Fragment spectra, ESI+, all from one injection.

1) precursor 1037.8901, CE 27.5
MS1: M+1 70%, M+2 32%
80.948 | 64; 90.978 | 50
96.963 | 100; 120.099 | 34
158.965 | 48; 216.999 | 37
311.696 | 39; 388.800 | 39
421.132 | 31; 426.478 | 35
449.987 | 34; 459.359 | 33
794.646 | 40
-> The ion is C65H122KO6+. This ion alone may not settle the call. Much of the strong signal is not assigned to this ion. Observed at 26.2 min.

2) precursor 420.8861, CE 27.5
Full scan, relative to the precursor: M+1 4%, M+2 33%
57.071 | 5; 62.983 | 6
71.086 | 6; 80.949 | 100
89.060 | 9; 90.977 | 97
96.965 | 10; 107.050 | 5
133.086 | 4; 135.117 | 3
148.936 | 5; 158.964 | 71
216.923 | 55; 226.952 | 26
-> Likely inorganic or metal-containing ion. Observed at 26.4 min.

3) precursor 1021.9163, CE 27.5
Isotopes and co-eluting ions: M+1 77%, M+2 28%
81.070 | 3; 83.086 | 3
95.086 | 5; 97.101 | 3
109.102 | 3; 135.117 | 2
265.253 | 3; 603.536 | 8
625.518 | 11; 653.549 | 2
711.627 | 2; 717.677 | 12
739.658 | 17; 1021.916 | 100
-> The ion is C65H122NaO6+. Likely class: Glycerolipids. This ion alone may not settle the call. Observed at 26.2 min.
Assigned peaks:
  81.070 = C6H9+
  83.086 = C6H11+
  95.086 = C7H11+
  97.101 = C7H13+
  109.102 = C8H13+
  265.253 = C18H33O+
  625.518 = C39H70NaO4+
  1021.916 = C65H122NaO6+ precursor

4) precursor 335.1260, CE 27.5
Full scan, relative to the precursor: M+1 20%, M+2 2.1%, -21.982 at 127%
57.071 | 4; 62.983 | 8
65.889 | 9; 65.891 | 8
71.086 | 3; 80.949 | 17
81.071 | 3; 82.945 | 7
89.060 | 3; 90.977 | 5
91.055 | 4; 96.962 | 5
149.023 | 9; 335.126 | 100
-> The ion is C19H20NaO4+. This ion alone may not settle the call. Observed at 26.4 min.

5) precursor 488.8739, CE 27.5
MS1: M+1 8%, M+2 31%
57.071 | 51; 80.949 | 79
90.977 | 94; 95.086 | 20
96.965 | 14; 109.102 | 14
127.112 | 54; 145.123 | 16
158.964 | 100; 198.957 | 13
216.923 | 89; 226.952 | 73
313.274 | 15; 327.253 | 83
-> Likely salt cluster ion: C6O6ClF9Na5+. Observed at 26.4 min.

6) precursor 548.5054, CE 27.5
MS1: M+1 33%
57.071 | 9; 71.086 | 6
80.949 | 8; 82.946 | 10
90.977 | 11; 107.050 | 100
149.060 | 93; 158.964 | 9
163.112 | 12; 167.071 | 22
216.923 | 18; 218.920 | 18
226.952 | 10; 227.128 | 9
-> Likely Irganox 1076, CCCCCCCCCCCCCCCCCCOC(=O)CCc1cc(C(C)(C)C)c(O)c(C(C)(C)C)c1 or a close isomer (C35H62O3, [M+NH4]+). Likely class: Fatty Acyls. Observed at 26.5 min.
Possible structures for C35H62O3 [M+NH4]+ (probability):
  Irganox 1076, CCCCCCCCCCCCCCCCCCOC(=O)CCc1cc(C(C)(C)C)c(O)c(C(C)(C)C)c1: 82%
  not listed: 18%
Assigned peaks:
  57.071 = C4H9+
  71.086 = C5H11+
  107.050 = C7H7O+
  149.060 = C9H9O2+
  163.112 = C11H15O+
  167.071 = C9H11O3+

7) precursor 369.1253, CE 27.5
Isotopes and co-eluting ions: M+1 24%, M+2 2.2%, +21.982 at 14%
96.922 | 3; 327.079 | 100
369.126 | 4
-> Tentatively 2-Isopropylphenyl diphenyl phosphate, CC(C)c1ccccc1OP(=O)(Oc1ccccc1)Oc1ccccc1 (C21H21O4P, [M+H]+). Likely class: Organic phosphoric acids and derivatives. Observed at 26.5 min.
Possible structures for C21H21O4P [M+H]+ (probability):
  2-Isopropylphenyl diphenyl phosphate, CC(C)c1ccccc1OP(=O)(Oc1ccccc1)Oc1ccccc1: 57%
  diphenyl (4-propan-2-ylphenyl) phosphate, CC(C)c1ccc(OP(=O)(Oc2ccccc2)Oc2ccccc2)cc1: 16%
  not listed: 27%
Assigned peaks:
  327.079 = C18H16O4P+ loss of C3H6
  369.126 = C21H22O4P+ precursor

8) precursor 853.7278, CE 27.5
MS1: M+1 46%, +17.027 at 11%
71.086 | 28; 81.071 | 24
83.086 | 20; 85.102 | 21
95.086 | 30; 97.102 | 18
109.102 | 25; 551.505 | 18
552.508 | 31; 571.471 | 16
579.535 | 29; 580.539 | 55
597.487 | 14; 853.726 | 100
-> The ion is C53H98NaO6+. Likely class: Glycerolipids. A better scan would help confirm this. Observed at 26.3 min.
Assigned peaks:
  71.086 = C5H11+
  81.071 = C6H9+
  83.086 = C6H11+
  85.102 = C6H13+
  95.086 = C7H11+
  97.102 = C7H13+
  109.102 = C8H13+
  571.471 = C35H64NaO4+
  579.535 = C35H72NaO4+
  597.487 = C37H66NaO4+
  853.726 = C53H98NaO6+ precursor

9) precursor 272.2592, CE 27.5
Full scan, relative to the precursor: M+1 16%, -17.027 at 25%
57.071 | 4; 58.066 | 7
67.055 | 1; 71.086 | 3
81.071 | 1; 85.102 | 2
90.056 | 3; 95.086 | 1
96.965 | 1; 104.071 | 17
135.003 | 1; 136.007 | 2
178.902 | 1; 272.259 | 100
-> [M+H]+ of C16H33NO2; a weak lead is 2-(Dodecyldimethylammonio)acetate, CCCCCCCCCCCC[N+](C)(C)CC(=O)[O-] or something close to it. Likely class: Carboxylic acids and derivatives. Observed at 26.3 min.
Possible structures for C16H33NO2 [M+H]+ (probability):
  2-(Dodecyldimethylammonio)acetate, CCCCCCCCCCCC[N+](C)(C)CC(=O)[O-]: 70%
  not listed: 30%
Assigned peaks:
  57.071 = C4H9+
  58.066 = C3H8N+
  67.055 = C5H7+
  71.086 = C5H11+
  81.071 = C6H9+ loss of C10H25NO2
  85.102 = C6H13+ loss of C10H21NO2
  90.056 = C3H8NO2+ loss of C13H26
  95.086 = C7H11+ loss of C9H23NO2
  104.071 = C4H10NO2+ loss of C12H24
  272.259 = C16H34NO2+ precursor

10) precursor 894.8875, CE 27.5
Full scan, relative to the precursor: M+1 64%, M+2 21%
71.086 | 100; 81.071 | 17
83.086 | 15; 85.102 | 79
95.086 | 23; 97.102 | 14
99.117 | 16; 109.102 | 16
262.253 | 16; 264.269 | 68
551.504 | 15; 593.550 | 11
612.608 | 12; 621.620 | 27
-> Low-mass fragments fit 109.102 C8H13+, 99.117 C7H15+, 97.102 C7H13+, 95.086 C7H11+, 85.102 C6H13+, 83.086 C6H11+, 81.071 C6H9+, 71.086 C5H11+. Observed at 26.4 min.

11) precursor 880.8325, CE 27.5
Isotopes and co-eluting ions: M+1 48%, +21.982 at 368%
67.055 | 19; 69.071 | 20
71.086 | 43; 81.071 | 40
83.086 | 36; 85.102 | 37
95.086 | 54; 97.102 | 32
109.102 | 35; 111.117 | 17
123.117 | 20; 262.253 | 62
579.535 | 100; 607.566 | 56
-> Tentative composition C55H110NO6+. Likely class: Glycerolipids. Observed at 26.4 min.
Assigned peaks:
  67.055 = C5H7+
  69.071 = C5H9+
  71.086 = C5H11+
  81.071 = C6H9+
  83.086 = C6H11+
  85.102 = C6H13+
  95.086 = C7H11+
  97.102 = C7H13+
  109.102 = C8H13+
  111.117 = C8H15+
  262.253 = C18H32N+

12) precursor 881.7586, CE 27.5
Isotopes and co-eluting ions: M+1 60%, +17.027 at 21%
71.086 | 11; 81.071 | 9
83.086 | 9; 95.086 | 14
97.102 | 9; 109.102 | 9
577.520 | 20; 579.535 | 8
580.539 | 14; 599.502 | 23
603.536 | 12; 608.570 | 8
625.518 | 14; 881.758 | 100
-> Likely formula C55H102O6 ([M+Na]+, ion C55H102NaO6+). Likely class: Glycerolipids. Observed at 26.3 min.
Assigned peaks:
  71.086 = C5H11+
  81.071 = C6H9+
  83.086 = C6H11+
  95.086 = C7H11+
  97.102 = C7H13+
  109.102 = C8H13+
  579.535 = C35H72NaO4+
  599.502 = C37H68NaO4+
  625.518 = C39H70NaO4+
  881.758 = C55H102NaO6+ precursor

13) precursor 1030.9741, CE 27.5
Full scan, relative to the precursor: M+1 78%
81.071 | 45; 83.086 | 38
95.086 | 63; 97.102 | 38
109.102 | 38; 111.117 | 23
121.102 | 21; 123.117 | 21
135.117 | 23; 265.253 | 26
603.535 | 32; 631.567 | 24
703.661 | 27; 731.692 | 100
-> The ion is C66H128NO6+. Likely class: Glycerolipids. Observed at 26.5 min.
Assigned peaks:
  81.071 = C6H9+
  83.086 = C6H11+
  95.086 = C7H11+
  97.102 = C7H13+
  109.102 = C8H13+
  111.117 = C8H15+
  265.253 = C18H33O+
  631.567 = C41H75O4+
  703.661 = C46H87O4+

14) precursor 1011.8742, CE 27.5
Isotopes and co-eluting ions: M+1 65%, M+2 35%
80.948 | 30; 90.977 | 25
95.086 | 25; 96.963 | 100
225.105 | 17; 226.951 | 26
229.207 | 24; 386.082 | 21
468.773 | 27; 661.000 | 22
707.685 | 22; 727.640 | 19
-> The ion is C63H120KO6+. This ion alone may not settle the call. Observed at 26.4 min.

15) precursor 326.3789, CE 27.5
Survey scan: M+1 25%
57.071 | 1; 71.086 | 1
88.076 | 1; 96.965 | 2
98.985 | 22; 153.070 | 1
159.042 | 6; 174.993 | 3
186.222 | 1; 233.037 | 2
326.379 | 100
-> Tentative composition C22H48N+. Observed at 26.4 min.

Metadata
Species: Homo sapiens
MS platform: Thermo Q Exactive Orbitrap
Preparation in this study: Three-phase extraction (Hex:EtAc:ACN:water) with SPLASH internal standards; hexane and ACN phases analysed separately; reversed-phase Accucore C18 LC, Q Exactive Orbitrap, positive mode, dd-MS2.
Run details: extract: hexane phase (neutral lipids); material: adipose tissue; clinical group: healthy; extraction phase: HEX; sample source: Abdominal WAT
Title: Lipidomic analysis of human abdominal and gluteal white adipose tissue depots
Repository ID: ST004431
